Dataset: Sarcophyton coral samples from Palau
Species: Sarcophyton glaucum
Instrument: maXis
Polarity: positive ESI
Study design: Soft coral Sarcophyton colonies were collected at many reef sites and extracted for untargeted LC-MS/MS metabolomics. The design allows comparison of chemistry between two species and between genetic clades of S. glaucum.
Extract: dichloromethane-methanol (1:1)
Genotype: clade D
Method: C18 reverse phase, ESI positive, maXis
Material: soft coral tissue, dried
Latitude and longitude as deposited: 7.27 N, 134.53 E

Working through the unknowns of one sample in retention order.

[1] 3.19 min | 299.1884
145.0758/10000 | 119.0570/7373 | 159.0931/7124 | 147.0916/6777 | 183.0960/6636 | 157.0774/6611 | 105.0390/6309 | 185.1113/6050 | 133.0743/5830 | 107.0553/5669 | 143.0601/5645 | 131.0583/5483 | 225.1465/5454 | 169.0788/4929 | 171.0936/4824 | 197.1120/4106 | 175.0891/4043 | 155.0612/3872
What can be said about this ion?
Unassigned.

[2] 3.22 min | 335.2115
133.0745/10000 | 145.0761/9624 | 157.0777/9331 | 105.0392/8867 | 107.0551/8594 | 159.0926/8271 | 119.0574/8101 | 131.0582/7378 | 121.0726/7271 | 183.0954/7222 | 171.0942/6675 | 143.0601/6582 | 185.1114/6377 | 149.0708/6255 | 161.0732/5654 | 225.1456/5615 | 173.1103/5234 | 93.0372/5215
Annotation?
Unknown.

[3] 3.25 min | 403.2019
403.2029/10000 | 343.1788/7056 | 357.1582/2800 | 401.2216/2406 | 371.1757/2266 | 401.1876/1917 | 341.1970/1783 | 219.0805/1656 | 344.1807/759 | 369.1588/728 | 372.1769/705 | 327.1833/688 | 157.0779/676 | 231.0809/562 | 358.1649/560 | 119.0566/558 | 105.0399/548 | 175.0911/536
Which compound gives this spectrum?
Losses from the precursor: CH4O to 371.1757, C2H6O to 357.1582.

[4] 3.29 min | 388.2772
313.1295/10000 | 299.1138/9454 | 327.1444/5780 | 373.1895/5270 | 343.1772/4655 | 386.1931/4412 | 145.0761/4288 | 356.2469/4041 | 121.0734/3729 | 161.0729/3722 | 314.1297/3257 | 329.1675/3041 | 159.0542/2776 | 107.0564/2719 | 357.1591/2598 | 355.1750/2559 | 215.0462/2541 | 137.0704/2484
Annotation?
No confident match or formula.

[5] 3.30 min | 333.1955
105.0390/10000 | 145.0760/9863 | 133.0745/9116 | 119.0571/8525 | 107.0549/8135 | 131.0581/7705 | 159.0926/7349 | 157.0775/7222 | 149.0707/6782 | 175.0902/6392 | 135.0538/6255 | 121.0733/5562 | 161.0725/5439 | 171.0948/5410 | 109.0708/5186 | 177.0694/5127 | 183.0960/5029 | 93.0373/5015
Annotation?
Unknown.

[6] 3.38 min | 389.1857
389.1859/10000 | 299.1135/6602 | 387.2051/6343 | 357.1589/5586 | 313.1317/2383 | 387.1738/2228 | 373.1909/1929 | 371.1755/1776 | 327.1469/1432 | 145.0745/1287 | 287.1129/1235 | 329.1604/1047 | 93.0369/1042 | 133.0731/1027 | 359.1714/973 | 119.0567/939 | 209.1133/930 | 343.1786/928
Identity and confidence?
Losses from the precursor: H2O to 371.1755, CH4O to 357.1589, CH2O2 to 343.1786.

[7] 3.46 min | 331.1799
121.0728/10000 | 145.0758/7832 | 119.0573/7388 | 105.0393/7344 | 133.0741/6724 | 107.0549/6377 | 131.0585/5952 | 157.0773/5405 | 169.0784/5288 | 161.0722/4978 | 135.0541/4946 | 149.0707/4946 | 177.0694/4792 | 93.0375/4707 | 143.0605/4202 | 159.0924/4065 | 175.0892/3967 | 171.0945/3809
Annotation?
Unknown.

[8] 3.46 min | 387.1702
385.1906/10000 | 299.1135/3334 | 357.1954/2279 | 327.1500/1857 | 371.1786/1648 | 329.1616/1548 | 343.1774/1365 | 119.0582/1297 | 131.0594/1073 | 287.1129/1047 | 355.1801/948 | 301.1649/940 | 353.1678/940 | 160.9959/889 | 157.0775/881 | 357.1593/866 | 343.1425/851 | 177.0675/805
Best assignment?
No confident match or formula.

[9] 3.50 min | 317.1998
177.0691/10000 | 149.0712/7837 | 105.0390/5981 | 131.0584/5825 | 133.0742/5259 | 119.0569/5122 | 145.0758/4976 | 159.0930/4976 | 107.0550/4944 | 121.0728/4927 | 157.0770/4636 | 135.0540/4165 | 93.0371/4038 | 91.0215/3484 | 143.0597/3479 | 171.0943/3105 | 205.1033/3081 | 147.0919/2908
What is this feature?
Unknown.

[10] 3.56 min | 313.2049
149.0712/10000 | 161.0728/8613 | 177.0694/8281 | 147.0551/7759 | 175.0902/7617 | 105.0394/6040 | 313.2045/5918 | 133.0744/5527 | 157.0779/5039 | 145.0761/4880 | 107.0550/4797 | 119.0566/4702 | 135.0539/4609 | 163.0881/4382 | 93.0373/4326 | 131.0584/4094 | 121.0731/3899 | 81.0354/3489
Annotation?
Unassigned.

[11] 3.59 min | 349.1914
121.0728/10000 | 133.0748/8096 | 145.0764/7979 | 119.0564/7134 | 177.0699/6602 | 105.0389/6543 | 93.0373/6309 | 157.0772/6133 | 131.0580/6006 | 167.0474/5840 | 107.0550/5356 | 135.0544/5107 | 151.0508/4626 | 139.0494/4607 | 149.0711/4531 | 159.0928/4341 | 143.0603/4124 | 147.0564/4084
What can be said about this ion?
Unknown.

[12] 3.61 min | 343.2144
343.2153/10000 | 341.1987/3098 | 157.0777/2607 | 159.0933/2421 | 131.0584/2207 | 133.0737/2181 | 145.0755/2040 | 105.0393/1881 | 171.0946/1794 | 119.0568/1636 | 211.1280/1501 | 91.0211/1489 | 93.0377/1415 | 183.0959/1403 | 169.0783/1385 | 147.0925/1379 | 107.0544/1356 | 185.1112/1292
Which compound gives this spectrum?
Not annotated.

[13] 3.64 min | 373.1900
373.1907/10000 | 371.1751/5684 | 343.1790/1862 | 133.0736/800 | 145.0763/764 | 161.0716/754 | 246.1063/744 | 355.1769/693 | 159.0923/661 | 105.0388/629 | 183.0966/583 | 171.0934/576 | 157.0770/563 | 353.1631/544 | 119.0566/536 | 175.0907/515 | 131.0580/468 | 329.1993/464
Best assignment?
Losses from the precursor: CH2O to 343.1790.

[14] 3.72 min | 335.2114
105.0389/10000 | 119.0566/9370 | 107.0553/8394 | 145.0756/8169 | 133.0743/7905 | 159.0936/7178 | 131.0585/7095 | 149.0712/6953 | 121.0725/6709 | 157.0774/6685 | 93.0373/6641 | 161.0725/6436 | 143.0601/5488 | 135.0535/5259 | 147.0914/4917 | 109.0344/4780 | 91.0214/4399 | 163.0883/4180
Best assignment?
No annotation.

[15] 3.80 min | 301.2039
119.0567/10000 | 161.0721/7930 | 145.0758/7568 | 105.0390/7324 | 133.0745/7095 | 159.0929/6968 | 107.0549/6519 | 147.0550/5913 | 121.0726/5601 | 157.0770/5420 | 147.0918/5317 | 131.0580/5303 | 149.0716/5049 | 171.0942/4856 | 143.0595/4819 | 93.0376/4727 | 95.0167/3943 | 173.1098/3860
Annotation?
Unknown.

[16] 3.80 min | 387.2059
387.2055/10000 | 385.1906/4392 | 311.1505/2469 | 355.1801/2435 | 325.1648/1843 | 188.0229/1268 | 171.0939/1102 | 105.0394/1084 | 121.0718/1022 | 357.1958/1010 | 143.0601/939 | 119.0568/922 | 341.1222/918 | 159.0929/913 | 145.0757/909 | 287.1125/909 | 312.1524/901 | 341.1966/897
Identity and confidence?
Losses from the precursor: CH4O to 355.1801.

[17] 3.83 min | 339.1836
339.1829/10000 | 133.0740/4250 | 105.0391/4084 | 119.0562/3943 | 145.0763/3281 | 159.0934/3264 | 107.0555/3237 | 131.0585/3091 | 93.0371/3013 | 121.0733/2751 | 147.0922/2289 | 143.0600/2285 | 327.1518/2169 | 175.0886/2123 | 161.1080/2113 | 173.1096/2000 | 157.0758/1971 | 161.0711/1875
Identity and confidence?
No annotation.

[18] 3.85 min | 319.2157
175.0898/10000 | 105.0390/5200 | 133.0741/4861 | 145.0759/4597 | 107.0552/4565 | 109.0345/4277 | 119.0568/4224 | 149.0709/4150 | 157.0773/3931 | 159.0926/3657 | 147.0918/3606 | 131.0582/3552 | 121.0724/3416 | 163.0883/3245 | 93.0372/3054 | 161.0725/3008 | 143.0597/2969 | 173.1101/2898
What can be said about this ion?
No confident match or formula.

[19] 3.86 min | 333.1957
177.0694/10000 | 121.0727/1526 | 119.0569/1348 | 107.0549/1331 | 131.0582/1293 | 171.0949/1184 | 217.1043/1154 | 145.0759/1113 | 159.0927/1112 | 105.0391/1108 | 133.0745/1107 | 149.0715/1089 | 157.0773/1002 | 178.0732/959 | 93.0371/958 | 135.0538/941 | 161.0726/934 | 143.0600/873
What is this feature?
Not annotated.

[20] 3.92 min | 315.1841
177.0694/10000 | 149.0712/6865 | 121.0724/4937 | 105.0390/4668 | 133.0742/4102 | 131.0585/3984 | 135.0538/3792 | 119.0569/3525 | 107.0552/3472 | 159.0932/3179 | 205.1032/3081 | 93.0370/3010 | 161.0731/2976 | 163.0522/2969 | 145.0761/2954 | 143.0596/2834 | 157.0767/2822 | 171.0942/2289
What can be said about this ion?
Not annotated.

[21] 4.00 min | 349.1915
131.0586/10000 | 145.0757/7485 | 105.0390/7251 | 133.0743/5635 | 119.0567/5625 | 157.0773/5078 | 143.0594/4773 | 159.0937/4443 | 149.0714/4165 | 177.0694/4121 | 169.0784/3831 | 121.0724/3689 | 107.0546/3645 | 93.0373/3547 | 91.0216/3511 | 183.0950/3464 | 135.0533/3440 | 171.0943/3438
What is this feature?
Unassigned.

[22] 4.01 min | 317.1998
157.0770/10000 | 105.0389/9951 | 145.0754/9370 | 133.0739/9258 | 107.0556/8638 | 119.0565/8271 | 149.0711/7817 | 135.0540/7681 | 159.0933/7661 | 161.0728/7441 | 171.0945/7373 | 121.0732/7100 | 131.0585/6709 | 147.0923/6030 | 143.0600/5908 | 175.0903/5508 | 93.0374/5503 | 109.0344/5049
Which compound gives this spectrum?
Unassigned.

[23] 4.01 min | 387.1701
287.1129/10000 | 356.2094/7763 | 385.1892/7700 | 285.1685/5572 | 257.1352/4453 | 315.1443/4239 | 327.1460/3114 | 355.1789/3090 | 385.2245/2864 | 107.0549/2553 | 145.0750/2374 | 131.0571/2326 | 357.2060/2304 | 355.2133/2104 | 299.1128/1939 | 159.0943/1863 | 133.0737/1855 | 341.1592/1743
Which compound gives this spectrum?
Probably not a sample metabolite as such: calcium adduct ion, CaC18H30NO4Na+. (p = 0.53)

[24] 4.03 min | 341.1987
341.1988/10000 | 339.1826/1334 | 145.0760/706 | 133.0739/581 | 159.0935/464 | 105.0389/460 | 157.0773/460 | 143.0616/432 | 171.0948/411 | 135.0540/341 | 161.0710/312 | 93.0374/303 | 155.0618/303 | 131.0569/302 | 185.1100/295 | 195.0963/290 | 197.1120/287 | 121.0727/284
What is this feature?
Unknown.

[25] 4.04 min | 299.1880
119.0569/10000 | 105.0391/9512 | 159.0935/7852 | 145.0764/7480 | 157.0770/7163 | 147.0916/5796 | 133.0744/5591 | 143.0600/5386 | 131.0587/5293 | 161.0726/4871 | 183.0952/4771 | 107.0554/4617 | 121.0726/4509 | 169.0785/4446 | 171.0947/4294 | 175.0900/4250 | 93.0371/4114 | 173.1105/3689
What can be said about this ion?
No confident match or formula.
